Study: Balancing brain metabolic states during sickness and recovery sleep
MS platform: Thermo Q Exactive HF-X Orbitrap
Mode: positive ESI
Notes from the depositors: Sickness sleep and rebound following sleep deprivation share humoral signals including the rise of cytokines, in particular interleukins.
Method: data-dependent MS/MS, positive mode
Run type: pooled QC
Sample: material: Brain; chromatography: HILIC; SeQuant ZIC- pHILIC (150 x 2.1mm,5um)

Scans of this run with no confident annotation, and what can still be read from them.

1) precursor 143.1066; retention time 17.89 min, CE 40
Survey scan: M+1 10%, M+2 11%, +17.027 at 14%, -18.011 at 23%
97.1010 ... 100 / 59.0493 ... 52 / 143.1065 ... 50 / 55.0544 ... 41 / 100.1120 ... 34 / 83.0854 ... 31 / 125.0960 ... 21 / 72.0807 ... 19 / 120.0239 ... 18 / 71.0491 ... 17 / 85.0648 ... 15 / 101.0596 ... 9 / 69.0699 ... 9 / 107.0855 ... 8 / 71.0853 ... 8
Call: Ion C8H15O2+, likely [M+H]+ of C8H14O2; structure open.
Peaks:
143.1065 = C8H15O2+ precursor
125.0960 = C8H13O+ (H2O lost)
107.0855 = C8H11+ (2 H2O lost)
101.0596 = C5H9O2+ (C3H6 lost)
97.1010 = C7H13+ (CH2O2 lost)
85.0648 = C5H9O+ (C3H6O lost)
83.0854 = C6H11+ (C2H4O2 lost)
71.0853 = C5H11+ (C3H4O2 lost)
71.0491 = C4H7O+ (C4H8O lost)
69.0699 = C5H9+ (C3H6O2 lost)
59.0493 = C3H7O+ (C5H8O lost)
55.0544 = C4H7+ (C4H8O2 lost)

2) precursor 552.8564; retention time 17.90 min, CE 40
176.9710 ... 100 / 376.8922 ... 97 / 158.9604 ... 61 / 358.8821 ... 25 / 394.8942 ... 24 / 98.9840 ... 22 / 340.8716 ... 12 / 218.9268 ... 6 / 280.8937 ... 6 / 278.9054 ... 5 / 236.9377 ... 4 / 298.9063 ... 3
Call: Likely inorganic or metal-containing ion. The spectrum may be mixed.

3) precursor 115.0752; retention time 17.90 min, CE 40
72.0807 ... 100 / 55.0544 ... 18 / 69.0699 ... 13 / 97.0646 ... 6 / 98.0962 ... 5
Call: Ion C6H11O2+, likely [M+H]+ of C6H10O2; structure open. Much of the strong signal is not assigned to this ion. The spectrum may be mixed.

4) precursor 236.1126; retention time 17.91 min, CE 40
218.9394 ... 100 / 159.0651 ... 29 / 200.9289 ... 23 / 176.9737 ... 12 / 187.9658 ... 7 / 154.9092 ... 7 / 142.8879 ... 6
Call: Ion formula C9H18NO6+; adduct and structure open. Much of the strong signal is not assigned to this ion. The spectrum may be mixed.

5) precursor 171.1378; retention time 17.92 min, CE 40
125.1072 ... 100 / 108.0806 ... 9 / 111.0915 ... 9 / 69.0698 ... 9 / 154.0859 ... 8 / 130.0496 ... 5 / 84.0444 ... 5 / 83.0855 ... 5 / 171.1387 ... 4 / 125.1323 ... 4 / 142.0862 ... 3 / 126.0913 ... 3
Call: Ion formula probably C10H19O2+. The spectrum may be mixed.

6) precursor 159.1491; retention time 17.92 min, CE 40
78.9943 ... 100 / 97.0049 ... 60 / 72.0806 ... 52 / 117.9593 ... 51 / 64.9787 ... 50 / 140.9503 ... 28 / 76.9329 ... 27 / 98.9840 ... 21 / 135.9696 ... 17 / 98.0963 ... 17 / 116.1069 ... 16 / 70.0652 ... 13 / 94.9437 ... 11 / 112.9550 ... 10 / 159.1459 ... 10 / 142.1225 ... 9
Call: Ion formula probably C8H19N2O+. The spectrum may be mixed.

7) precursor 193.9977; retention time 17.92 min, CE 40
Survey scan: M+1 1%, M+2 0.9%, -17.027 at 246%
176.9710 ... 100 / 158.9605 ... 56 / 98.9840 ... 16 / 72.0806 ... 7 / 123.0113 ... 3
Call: [M+NH4]+ of CH6O6P2, probably Medronic acid, O=P(O)(O)CP(=O)(O)O. Class: Organic phosphonic acids and derivatives.
Peaks:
176.9710 = CH7O6P2+ (NH3 lost)
158.9605 = CH5O5P2+ (H2O + NH3 lost)
Possible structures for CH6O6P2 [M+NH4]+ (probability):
Medronic acid, O=P(O)(O)CP(=O)(O)O (0.80)
other (0.20)

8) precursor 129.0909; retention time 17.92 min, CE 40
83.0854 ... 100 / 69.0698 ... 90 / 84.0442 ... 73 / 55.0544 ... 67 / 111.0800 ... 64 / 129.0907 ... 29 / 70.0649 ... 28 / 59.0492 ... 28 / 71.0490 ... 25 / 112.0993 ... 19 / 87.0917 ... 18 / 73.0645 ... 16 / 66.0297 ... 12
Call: Neutral losses: H2O to 111.0800, CH2O2 to 83.0854, C2H4O2 to 69.0698. By mass alone: 111.0800 C7H11O+, 87.0917 C4H11N2+, 84.0442 C4H6NO+, 83.0854 C6H11+, 73.0645 C4H9O+, 71.0490 C4H7O+, 70.0649 C4H8N+, 69.0698 C5H9+, 59.0492 C3H7O+, 55.0544 C4H7+. The spectrum may be mixed.

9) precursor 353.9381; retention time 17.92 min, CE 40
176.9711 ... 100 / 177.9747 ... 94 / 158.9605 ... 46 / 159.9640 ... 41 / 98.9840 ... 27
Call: Likely inorganic or metal-containing ion.

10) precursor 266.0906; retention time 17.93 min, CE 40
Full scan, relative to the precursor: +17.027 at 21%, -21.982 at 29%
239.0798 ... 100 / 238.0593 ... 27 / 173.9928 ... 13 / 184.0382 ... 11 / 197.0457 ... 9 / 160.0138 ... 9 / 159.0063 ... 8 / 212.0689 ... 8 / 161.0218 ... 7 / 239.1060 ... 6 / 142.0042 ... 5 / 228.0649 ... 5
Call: Neutral losses: HCN to 239.0798, C2H4 to 238.0593.

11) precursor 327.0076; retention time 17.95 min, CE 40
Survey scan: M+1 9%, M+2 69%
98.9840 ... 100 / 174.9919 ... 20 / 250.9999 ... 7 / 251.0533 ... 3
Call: Ion formula probably C9H19Cl3O4P+.
Possible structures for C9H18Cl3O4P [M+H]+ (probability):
Tris(2-chloropropyl) phosphate, CC(Cl)COP(=O)(OCC(C)Cl)OCC(C)Cl (0.19)
Tris(1-chloro-2-propyl)phosphate, CC(CCl)OP(=O)(OC(C)CCl)OC(C)CCl (0.17)
bis(1-chloropropan-2-yl) 2-chloropropyl phosphate, CC(Cl)COP(=O)(OC(C)CCl)OC(C)CCl (0.06)
1-chloropropan-2-yl bis(2-chloropropyl) phosphate, CC(Cl)COP(=O)(OCC(C)Cl)OC(C)CCl (0.04)
Tris(3-chloropropyl) phosphate, O=P(OCCCCl)(OCCCCl)OCCCCl (0.04)
other (0.50)

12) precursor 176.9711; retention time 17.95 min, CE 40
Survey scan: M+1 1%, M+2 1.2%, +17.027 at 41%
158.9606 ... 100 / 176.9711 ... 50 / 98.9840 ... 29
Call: [M+H]+ of CH6O6P2; a weak lead is Medronic acid, O=P(O)(O)CP(=O)(O)O or something close to it. Class: Organic phosphonic acids and derivatives.
Peaks:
176.9711 = CH7O6P2+ precursor
158.9606 = CH5O5P2+ (H2O lost)
Possible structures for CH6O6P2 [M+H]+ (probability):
Medronic acid, O=P(O)(O)CP(=O)(O)O (0.47)
other (0.53)

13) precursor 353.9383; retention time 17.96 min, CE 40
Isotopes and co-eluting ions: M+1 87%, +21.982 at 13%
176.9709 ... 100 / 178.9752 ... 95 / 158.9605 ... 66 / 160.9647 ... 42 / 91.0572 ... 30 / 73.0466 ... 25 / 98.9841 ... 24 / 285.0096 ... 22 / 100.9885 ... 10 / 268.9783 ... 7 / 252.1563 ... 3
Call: Likely inorganic or metal-containing ion.

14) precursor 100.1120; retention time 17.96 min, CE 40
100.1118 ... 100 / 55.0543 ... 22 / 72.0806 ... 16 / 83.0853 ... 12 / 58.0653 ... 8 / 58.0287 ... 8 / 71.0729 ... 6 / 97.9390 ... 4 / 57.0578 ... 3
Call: Ion C6H14N+, likely [M+H]+ of C6H13N; structure open. Class: Organonitrogen compounds. The spectrum may be mixed.
Peaks:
100.1118 = C6H14N+ precursor
83.0853 = C6H11+ (NH3 lost)
72.0806 = C4H10N+ (C2H4 lost)
58.0653 = C3H8N+ (C3H6 lost)
55.0543 = C4H7+ (C2H7N lost)
Possible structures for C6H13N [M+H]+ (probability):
Cyclohexylamine, NC1CCCCC1 (0.12)
2,2,3,3-tetramethylaziridine, CC1(C)NC1(C)C (0.04)
other (0.84)

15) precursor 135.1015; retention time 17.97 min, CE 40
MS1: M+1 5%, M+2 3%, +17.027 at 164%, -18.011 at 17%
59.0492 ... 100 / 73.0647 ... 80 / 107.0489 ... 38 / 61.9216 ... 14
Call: Ion C6H15O3+, likely [M+H]+ of C6H14O3; structure open.
Peaks:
73.0647 = C4H9O+ (C2H6O2 lost)
59.0492 = C3H7O+ (C3H8O2 lost)
Possible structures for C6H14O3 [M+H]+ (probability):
Diglyme, COCCOCCOC (0.30)
1,2,6-Hexanetriol, OCCCCC(O)CO (0.30)
1-(1-methoxypropoxy)ethanol, CCC(OC)OC(C)O (0.05)
other (0.35)

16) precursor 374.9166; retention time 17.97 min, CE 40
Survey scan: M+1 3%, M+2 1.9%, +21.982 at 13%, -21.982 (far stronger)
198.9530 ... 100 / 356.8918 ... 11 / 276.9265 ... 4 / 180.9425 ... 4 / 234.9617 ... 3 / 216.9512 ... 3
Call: Likely inorganic or metal-containing ion.
